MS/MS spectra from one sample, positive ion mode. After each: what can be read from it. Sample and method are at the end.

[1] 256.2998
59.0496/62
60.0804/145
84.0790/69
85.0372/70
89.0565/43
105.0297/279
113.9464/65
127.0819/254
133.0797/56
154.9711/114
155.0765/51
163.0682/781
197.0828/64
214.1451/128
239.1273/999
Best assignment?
Best ion formula, uncertain: C17H38N+. Retention 7 s.

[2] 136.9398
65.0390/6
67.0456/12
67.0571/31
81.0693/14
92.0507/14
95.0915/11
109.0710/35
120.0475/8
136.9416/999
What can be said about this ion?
Unknown. Retention 27 s.

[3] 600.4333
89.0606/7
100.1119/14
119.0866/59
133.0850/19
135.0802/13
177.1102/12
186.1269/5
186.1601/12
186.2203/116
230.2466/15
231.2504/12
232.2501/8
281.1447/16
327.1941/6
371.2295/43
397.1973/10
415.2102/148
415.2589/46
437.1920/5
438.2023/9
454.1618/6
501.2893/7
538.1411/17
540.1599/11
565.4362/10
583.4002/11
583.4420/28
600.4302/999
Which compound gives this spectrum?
By mass alone: 119.0866 C9H11+, 100.1119 C6H14N+, 89.0606 C4H9O2+. Retention 49 s.

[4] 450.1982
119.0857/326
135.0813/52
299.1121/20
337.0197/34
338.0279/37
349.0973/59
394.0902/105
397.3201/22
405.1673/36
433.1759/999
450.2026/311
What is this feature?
By mass alone: 135.0813 C9H11O+, 119.0857 C9H11+. Retention 56 s.

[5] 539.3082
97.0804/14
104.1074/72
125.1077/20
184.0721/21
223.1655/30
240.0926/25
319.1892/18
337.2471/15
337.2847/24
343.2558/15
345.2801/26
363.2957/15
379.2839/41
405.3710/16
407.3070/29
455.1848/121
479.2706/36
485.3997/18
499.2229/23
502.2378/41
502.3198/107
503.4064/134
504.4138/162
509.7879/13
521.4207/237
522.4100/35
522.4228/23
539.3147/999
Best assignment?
By mass alone: 125.1077 C7H13N2+, 104.1074 C5H14NO+. Commonly read as 104.1074 (choline), though other structures fit. Retention 76 s.

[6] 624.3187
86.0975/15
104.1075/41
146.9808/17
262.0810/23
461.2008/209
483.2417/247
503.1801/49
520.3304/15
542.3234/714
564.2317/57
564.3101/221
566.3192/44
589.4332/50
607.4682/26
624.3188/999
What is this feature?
By mass alone: 104.1075 C5H14NO+. Ranked ion formulas (unconfirmed): C32H50NO9S+ (73% of fragment height). Retention 79 s.

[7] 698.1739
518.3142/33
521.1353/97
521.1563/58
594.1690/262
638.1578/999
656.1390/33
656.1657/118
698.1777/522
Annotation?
Losses from the precursor: C2H2O to 656.1657, C2H4O2 to 638.1578. Retention 90 s.

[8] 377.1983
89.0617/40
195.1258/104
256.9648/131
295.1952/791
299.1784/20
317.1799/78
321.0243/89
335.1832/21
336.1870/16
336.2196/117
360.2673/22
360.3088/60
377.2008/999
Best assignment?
Ranked ion formulas (unconfirmed): C20H30N2O3P+ (49% of fragment height). Retention 134 s.

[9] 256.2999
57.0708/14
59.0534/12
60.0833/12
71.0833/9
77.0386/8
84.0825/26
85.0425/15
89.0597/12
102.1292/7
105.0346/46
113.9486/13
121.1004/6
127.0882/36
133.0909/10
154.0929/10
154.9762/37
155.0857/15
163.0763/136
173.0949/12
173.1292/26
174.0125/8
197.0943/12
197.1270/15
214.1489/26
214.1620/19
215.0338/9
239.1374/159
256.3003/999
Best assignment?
By mass alone: 57.0708 C4H9+. Retention 180 s.

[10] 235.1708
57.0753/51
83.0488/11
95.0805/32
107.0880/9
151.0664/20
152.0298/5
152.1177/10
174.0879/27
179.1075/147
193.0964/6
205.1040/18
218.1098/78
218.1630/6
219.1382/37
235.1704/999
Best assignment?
Tentatively 3,5-Ditert-butyl-4-hydroxybenzaldehyde, CC(C)(C)c1cc(C=O)cc(C(C)(C)C)c1O or a related isomer (C15H22O2, [M+H]+). Retention 186 s.

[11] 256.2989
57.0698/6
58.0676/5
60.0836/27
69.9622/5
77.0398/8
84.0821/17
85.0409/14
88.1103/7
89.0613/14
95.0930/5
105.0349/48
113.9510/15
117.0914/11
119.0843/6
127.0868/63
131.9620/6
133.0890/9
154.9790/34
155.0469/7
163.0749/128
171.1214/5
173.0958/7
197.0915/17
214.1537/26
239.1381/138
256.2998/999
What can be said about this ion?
Unknown. Retention 234 s.

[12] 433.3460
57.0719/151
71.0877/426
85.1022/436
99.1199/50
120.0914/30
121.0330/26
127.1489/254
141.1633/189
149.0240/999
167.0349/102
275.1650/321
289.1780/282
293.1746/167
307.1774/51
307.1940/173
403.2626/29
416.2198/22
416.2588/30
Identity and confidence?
By mass alone: 141.1633 C10H21+, 127.1489 C9H19+, 85.1022 C6H13+. Retention 301 s.

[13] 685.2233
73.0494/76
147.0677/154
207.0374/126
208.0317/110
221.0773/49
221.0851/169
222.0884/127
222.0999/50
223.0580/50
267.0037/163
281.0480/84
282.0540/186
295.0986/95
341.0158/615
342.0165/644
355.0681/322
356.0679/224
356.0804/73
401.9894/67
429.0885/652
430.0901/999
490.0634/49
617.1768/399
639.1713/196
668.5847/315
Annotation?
Reads as siloxane background ion. Confidence 0.95. Retention 484 s.

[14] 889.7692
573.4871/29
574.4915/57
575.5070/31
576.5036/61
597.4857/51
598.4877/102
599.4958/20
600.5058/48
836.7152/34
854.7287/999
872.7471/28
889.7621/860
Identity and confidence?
Ion formula C55H102NO7+; adduct and structure open. Likely class: Glycerolipids. The selected precursor is its M+1 isotope peak. Confidence 0.91. Retention 541 s.

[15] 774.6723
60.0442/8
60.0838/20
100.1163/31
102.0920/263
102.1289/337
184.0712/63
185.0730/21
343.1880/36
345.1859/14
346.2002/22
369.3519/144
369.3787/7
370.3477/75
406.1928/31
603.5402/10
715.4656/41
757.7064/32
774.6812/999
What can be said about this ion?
By mass alone: 102.1289 C6H16N+, 102.0920 C5H12NO+. Retention 635 s.

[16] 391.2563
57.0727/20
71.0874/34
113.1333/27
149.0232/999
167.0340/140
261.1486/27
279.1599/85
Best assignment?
Ranked ion formulas (unconfirmed): C22H35N2O4+ (87% of fragment height). Retention 701 s.

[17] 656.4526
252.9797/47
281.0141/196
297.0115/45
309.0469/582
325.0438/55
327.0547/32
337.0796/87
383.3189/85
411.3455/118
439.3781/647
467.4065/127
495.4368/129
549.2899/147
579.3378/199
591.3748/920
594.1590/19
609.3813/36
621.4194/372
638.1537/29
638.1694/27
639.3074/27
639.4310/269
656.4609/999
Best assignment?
Losses from the precursor: NH3 to 639.4310, H2O + NH3 to 621.4194. Retention 768 s.

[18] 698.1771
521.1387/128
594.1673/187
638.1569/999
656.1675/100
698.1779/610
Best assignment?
Losses from the precursor: C2H2O to 656.1675, C2H4O2 to 638.1569. Retention 818 s.

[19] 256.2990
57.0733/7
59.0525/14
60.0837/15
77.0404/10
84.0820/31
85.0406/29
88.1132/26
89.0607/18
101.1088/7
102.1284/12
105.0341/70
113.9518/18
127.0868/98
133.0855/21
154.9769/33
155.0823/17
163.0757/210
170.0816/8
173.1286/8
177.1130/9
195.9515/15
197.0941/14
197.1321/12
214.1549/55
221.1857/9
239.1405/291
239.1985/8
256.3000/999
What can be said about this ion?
No annotation. Retention 891 s.

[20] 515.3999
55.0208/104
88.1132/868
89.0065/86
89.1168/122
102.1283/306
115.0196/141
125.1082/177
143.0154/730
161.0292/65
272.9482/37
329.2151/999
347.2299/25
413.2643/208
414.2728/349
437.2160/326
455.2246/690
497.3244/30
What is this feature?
By mass alone: 125.1082 C7H13N2+, 102.1283 C6H16N+, 88.1132 C5H14N+. Retention 901 s.

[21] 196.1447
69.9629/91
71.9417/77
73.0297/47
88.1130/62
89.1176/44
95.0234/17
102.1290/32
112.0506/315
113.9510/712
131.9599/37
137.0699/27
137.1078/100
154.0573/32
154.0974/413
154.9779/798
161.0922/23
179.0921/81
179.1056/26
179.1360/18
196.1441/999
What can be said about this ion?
Best ion formula, uncertain: C10H18N3O+. Another ion of the same compound would help confirm this. Retention 929 s.

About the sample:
Species: Homo sapiens
Run details: treatment: rest; clinical group: healthy control; material: plasma; method: reversed-phase LC-MS, positive mode, QTOF
Data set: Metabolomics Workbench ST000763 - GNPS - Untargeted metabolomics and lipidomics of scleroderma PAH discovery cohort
